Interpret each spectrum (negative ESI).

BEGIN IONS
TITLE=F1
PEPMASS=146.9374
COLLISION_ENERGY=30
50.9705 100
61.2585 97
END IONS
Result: Reads as inorganic or metal-containing ion. This scan alone may not settle the call. It comes off at 6.0 min.

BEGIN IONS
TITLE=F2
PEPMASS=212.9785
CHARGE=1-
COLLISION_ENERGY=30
168.9886 100 C3F7- (loss of CO2)
169.9912 4
192.9899 4
END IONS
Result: Likely PFBA, O=C(O)C(F)(F)C(F)(F)C(F)(F)F or a close isomer (C4HF7O2, [M-H]-). Likely class: Alkyl halides. It comes off at 6.6 min.
Candidates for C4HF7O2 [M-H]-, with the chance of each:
  PFBA, O=C(O)C(F)(F)C(F)(F)C(F)(F)F 48%
  none of these 52%

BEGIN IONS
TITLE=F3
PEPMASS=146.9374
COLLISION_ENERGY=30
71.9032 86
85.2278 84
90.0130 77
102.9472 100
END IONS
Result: Reads as inorganic or metal-containing ion. This scan alone may not settle the call. It comes off at 5.8 min.

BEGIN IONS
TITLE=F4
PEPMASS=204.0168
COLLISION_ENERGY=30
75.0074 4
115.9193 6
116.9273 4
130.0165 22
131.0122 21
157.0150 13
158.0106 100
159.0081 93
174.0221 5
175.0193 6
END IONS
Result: Losses from the precursor: CH2O2 to 158.0106, C2H2O3 to 130.0165. Formula: undetermined. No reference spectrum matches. It comes off at 6.3 min.

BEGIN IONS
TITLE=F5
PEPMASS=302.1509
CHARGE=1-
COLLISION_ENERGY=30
74.0233 14 C2H4NO2-
87.0074 5 C3H3O3-
115.0867 21 C5H11N2O-
116.0496 6 C8H6N-
129.1021 17 C6H13N2O-
155.0812 6 C7H11N2O2-
173.0915 100 C7H13N2O3-
203.0807 11 C11H11N2O2- (loss of C5H9NO)
258.1595 18 C15H20N3O- (loss of CO2)
302.1497 79 precursor
END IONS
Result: Likely Val-trp, CC(C)C(N)C(=O)NC(Cc1c[nH]c2ccccc12)C(=O)O or a close isomer (C16H21N3O3, [M-H]-). Likely class: Carboxylic acids and derivatives. It comes off at 6.5 min.
Candidates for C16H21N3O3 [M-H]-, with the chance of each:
  Val-trp, CC(C)C(N)C(=O)NC(Cc1c[nH]c2ccccc12)C(=O)O 84%
  none of these 16%

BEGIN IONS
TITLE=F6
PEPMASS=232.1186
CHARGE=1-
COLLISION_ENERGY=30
71.0487 7 C4H7O-
99.9243 6
101.0031 8
102.0038 9
115.9194 7
146.0812 100 C6H12NO3- (loss of C4H6O2)
187.8709 7
END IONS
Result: Best ion formula, uncertain: C10H18NO5-. This ion alone may not settle the call. It comes off at 6.4 min.

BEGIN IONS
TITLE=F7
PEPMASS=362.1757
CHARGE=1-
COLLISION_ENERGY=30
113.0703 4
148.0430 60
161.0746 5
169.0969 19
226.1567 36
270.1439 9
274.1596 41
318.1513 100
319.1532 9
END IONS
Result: Likely formula C15H29N3O5S ([M-H]-, ion C15H28N3O5S-). It comes off at 7.1 min.

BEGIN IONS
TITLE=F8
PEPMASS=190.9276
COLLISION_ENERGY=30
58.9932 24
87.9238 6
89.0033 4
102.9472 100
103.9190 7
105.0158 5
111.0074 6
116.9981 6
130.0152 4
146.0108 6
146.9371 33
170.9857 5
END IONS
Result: Reads as inorganic or metal-containing ion. It comes off at 7.0 min.

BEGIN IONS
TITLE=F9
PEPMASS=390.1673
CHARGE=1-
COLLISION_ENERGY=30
114.0550 19 C5H8NO2-
127.0504 11 C5H7N2O2-
128.0343 36 C5H6NO3-
147.0437 7 C9H7O2-
164.0706 100 C9H10NO2-
165.0741 5
181.0984 29
190.0511 6
198.1252 7
214.0881 10
224.1035 19 C12H16O4-•
225.0870 14 C10H13N2O4-
231.1148 9
257.0924 32
275.1049 8
328.1679 18
372.1594 11
390.1676 6 precursor
END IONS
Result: Likely Pro-Glu-Phe, O=C(O)CCC(NC(=O)C1CCCN1)C(=O)NC(Cc1ccccc1)C(=O)O or a close isomer (C19H25N3O6, [M-H]-). Likely class: Carboxylic acids and derivatives. It comes off at 6.5 min.
Candidates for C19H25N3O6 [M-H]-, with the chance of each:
  Pro-Glu-Phe, O=C(O)CCC(NC(=O)C1CCCN1)C(=O)NC(Cc1ccccc1)C(=O)O 75%
  none of these 25%

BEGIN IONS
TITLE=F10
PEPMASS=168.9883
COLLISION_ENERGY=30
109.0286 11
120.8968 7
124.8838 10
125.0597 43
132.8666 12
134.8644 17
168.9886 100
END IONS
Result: Reads as inorganic or metal-containing ion. This scan alone may not settle the call. It comes off at 5.7 min.

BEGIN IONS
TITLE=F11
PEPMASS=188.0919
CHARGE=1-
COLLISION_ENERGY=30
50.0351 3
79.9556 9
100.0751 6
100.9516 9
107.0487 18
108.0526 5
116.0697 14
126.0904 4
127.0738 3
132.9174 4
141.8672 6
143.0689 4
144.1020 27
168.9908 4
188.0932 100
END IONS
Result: Losses from the precursor: CO2 to 144.1020, CH3NO to 143.0689. Formula: undetermined. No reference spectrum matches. It comes off at 6.7 min.

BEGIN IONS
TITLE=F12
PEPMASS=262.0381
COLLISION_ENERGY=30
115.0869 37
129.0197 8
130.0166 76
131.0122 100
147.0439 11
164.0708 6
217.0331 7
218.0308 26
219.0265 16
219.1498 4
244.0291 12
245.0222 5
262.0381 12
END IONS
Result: Reads as metal adduct ion. It comes off at 6.4 min.

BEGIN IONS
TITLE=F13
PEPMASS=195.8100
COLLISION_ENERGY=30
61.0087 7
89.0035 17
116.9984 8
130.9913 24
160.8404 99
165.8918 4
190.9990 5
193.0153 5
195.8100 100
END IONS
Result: Reads as inorganic or metal-containing ion. The spectrum may be mixed. It comes off at 6.1 min.

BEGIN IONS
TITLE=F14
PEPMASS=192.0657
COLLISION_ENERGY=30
74.0233 100 C2H4NO2-
102.9470 8
192.0652 4 precursor
END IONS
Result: Likely formula C10H11NO3 ([M-H]-, ion C10H10NO3-). It comes off at 6.6 min.
Candidates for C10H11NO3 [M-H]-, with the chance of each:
  Phenylacetylglycine, O=C(O)CNC(=O)Cc1ccccc1 23%
  none of these 77%

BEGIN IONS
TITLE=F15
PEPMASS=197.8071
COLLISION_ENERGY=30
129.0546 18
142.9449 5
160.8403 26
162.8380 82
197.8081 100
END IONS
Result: Reads as inorganic or metal-containing ion. It comes off at 5.8 min.

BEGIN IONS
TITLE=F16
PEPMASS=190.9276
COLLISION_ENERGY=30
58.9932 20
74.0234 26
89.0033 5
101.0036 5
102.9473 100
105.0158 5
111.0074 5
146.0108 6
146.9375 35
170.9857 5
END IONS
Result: Reads as inorganic or metal-containing ion. It comes off at 6.6 min.

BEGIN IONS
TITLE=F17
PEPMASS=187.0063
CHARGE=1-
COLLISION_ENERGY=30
79.9556 18
80.9633 6
107.0485 52 C7H7O- (loss of SO3)
108.0526 3
116.0710 3
141.8672 3
143.0705 4
144.1019 6
158.9855 3
187.0067 100 precursor
END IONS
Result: Tentatively p-Cresol sulfate, Cc1ccc(OS(=O)(=O)O)cc1 (C7H8O4S, [M-H]-). Likely class: Organic sulfuric acids and derivatives. This scan alone may not settle the call. It comes off at 6.7 min.
Candidates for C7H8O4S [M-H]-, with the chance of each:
  p-Cresol sulfate, Cc1ccc(OS(=O)(=O)O)cc1 65%
  o-cresol sulfate, Cc1ccccc1OS(=O)(=O)O 4%
  none of these 31%

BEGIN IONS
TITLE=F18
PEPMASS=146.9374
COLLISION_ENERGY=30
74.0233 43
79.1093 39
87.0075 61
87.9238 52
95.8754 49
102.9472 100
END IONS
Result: Reads as inorganic or metal-containing ion. This scan alone may not settle the call. It comes off at 5.6 min.

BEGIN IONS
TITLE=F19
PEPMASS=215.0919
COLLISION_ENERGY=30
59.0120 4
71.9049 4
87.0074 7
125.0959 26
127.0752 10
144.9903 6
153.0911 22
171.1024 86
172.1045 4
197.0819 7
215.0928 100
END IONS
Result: Formula: undetermined. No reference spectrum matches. It comes off at 7.1 min.

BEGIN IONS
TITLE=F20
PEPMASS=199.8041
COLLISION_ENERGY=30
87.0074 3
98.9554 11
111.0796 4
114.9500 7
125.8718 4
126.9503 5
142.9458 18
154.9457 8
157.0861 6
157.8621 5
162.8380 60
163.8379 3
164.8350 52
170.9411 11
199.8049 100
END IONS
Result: Reads as inorganic or metal-containing ion. It comes off at 5.8 min.

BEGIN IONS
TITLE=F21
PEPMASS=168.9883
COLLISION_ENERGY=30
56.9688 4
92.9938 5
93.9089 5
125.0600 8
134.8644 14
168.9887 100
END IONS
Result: Reads as inorganic or metal-containing ion. It comes off at 6.4 min.

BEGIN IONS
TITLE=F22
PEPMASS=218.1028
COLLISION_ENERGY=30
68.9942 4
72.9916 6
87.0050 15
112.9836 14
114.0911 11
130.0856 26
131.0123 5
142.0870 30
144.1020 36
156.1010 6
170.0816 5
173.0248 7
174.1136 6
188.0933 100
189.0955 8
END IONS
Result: Likely formula C9H17NO5 ([M-H]-, ion C9H16NO5-). It comes off at 6.7 min.

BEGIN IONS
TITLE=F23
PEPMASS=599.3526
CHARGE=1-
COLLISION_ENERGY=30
130.0856 10 C6H12NO2-
222.1246 10 C13H18O3-•
240.1353 25
256.9949 7
258.1475 29 C16H20NO2-
281.2564 7
286.1880 10
357.2289 11
408.2275 42
424.2692 8 C24H34N5O2-
426.2399 91
427.2353 8
470.3120 11
544.1724 10
557.3254 11 C25H45N6O8- (loss of CH2N2)
581.3358 39 C26H45N8O7- (loss of H2O)
582.3350 13
599.3470 100 precursor
END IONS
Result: Best ion formula, uncertain: C26H47N8O8-. It comes off at 7.1 min.

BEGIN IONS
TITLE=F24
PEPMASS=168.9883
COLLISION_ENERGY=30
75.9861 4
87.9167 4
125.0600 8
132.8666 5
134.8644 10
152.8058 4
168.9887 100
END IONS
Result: Reads as inorganic or metal-containing ion. This scan alone may not settle the call. It comes off at 6.8 min.

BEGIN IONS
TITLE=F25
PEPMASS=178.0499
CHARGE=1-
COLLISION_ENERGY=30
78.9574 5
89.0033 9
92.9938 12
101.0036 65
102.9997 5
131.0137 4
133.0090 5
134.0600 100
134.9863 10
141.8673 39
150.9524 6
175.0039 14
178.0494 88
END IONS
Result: Likely formula C9H9NO3 ([M-H]-, ion C9H8NO3-). It comes off at 6.0 min.

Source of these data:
Species: Homo sapiens
Acquired on: Agilent 6545 QTOF
Extract: 80% methanol
Genotype: KDM2B knockdown (shKDM2B)
Material: breast cancer cells
Strain: MDA-MB-231
Sample: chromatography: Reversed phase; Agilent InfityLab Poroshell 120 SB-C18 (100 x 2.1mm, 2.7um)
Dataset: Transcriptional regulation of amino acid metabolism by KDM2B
